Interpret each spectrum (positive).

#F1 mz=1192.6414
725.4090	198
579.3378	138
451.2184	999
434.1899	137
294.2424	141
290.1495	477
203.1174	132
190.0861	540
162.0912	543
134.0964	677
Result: Low-mass fragments fit 134.0964 C9H12N+. No formula scored well. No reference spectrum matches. tR 6.9 min.

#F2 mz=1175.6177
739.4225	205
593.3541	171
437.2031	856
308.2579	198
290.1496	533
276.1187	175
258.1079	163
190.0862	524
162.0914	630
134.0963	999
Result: Low-mass fragments fit 134.0963 C9H12N+. No formula scored well. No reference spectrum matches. tR 7.0 min.

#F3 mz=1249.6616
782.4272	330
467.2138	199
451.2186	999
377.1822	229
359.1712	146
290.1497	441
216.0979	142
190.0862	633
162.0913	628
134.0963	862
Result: C57H91N12O19+; most likely C57H90N12O19 as [M+H]+. No structure assigned. The selected precursor is its M+2 isotope peak. Estimated probability 0.79. tR 7.0 min.

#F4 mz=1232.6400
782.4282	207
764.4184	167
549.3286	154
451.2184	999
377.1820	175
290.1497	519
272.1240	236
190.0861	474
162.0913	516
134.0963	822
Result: Low-mass fragments fit 134.0963 C9H12N+. No formula scored well. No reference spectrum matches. tR 7.0 min.

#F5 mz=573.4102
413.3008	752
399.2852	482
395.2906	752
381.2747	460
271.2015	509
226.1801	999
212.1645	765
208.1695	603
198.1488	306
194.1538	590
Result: Tentatively Dudomycin A, CC(C)CCC(O)CC(=O)NCCCCC(NC(=O)CC(CCC(C)C)OC(=O)CC(O)CCC(C)C)C(=O)O or a related isomer (C30H56N2O8, [M+H]+). Class: Carboxylic acids and derivatives. Estimated probability 0.50. tR 7.0 min.
Candidates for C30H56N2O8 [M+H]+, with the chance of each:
  Dudomycin A, CC(C)CCC(O)CC(=O)NCCCCC(NC(=O)CC(CCC(C)C)OC(=O)CC(O)CCC(C)C)C(=O)O 0.16
  not listed 0.84
Annotated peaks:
  194.1538 = C12H20NO+
  198.1488 = C11H20NO2+
  208.1695 = C13H22NO+
  212.1645 = C12H22NO2+
  226.1801 = C13H24NO2+
  271.2015 = C14H27N2O3+
  381.2747 = C21H37N2O4+
  395.2906 = C22H39N2O4+
  399.2852 = C21H39N2O5+
  413.3008 = C22H41N2O5+

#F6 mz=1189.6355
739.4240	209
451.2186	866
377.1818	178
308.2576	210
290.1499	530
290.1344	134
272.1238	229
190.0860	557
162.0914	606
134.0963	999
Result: Low-mass fragments fit 134.0963 C9H12N+. No formula scored well. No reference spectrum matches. tR 7.1 min.

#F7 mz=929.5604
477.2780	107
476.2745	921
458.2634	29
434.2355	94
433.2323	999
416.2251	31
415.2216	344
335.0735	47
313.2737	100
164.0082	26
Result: Tentative composition C42H88N2NaO14P2+. Estimated probability 0.60. tR 7.2 min.

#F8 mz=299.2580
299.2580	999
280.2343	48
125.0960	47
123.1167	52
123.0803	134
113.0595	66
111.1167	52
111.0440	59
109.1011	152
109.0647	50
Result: C18H35O3+; most likely C18H34O3 as [M+H]+. No structure assigned. Estimated probability 0.85. tR 7.3 min.
Candidates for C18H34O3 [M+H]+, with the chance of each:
  methyl 2-tetradecyloxirane-2-carboxylate, CCCCCCCCCCCCCCC1(C(=O)OC)CO1 0.36
  not listed 0.64
Annotated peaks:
  109.0647 = C7H9O+
  109.1011 = C8H13+
  111.0440 = C6H7O2+
  111.1167 = C8H15+
  113.0595 = C6H9O2+
  123.0803 = C8H11O+
  123.1167 = C9H15+
  125.0960 = C8H13O+
  299.2580 = precursor

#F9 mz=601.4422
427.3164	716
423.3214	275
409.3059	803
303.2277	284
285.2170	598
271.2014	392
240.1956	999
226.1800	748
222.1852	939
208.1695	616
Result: Tentative composition C32H61N2O8+. Estimated probability 0.50. tR 7.4 min.
Annotated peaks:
  208.1695 = C13H22NO+
  222.1852 = C14H24NO+
  226.1800 = C13H24NO2+
  240.1956 = C14H26NO2+
  271.2014 = C14H27N2O3+
  285.2170 = C15H29N2O3+
  303.2277 = C15H31N2O4+
  409.3059 = C23H41N2O4+
  423.3214 = C24H43N2O4+
  427.3164 = C23H43N2O5+

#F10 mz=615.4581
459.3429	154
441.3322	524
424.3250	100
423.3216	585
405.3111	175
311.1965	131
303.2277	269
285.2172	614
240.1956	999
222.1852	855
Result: Tentatively Dudomycin D, CCC(C)CCC(O)CC(=O)NCCCCC(NC(=O)CC(CCC(C)CC)OC(=O)CC(O)CCC(C)CC)C(=O)O or a related isomer (C33H62N2O8, [M+H]+). Class: Carboxylic acids and derivatives. Estimated probability 0.52. tR 7.5 min.
Candidates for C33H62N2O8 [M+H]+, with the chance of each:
  Dudomycin D, CCC(C)CCC(O)CC(=O)NCCCCC(NC(=O)CC(CCC(C)CC)OC(=O)CC(O)CCC(C)CC)C(=O)O 0.29
  not listed 0.71
Annotated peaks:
  222.1852 = C14H24NO+
  240.1956 = C14H26NO2+
  285.2172 = C15H29N2O3+
  303.2277 = C15H31N2O4+
  311.1965 = C16H27N2O4+
  423.3216 = C24H43N2O4+
  441.3322 = C24H45N2O5+
  459.3429 = C24H47N2O6+

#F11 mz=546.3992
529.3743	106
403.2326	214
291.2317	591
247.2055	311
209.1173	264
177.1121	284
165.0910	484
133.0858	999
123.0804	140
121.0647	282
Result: Tentatively CCCCCCCCCc1ccc(OCCOCCOCCOCCOCCOCCOCCO)cc1 or a related isomer (C29H52O8, [M+NH4]+). Estimated probability 0.51. tR 7.7 min.
Candidates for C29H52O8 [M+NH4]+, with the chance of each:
  CCCCCCCCCc1ccc(OCCOCCOCCOCCOCCOCCOCCO)cc1 0.21
  CCCCCCC(C)(C)c1ccc(OCCOCCOCCOCCOCCOCCOCCO)cc1 0.17
  not listed 0.62
Annotated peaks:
  121.0647 = C8H9O+
  123.0804 = C8H11O+
  165.0910 = C10H13O2+
  209.1173 = C12H17O3+
  247.2055 = C17H27O+
  291.2317 = C19H31O2+
  403.2326 = C20H35O8+
  529.3743 = C29H53O8+ (loss of NH3)

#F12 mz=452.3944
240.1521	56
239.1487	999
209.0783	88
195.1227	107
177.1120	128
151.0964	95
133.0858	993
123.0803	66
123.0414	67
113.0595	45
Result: C24H54NO6+; most likely C24H50O6 as [M+NH4]+. No structure assigned. Class: Organooxygen compounds. Estimated probability 0.74. tR 8.3 min.
Candidates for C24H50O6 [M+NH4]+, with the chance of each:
  CCCCCCCCCCCCCCOCCOCCOCCOCCOCCO 0.30
  CCCCCCCCCCCCC(C)OCCOCCOCCOCCOCCO (in silico) 0.05
  not listed 0.65
Annotated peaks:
  113.0595 = C6H9O2+
  123.0803 = C8H11O+
  151.0964 = C6H15O4+
  195.1227 = C8H19O5+
  239.1487 = C10H23O6+

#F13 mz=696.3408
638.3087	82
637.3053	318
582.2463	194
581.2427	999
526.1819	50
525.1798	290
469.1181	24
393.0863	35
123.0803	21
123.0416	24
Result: Formula candidates: C29H55NNaO16+ (score 0.11, explains 92%). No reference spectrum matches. tR 8.3 min.

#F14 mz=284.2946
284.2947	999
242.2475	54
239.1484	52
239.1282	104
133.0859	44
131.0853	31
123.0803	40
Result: Tentative composition C18H38NO+. tR 8.5 min.

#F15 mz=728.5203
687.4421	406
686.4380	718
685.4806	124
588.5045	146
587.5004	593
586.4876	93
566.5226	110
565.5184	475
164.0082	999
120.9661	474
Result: Tentatively the lipid PE 33:0 (C38H76NO8P, [M+Na]+). Estimated probability 0.58. tR 10.7 min.
Annotated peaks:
  164.0082 = C2H8NNaO4P+
  587.5004 = C36H68NaO4+
  685.4806 = C36H71NaO8P+ (loss of C2H5N)

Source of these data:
Organism: Streptomyces sp.
MS platform: Q Exactive
Sample: extract: methanol; medium: ISP-2 agar; method: C18 reversed phase, positive mode DDA, Q Exactive; material: culture extract; time: 14 days
Data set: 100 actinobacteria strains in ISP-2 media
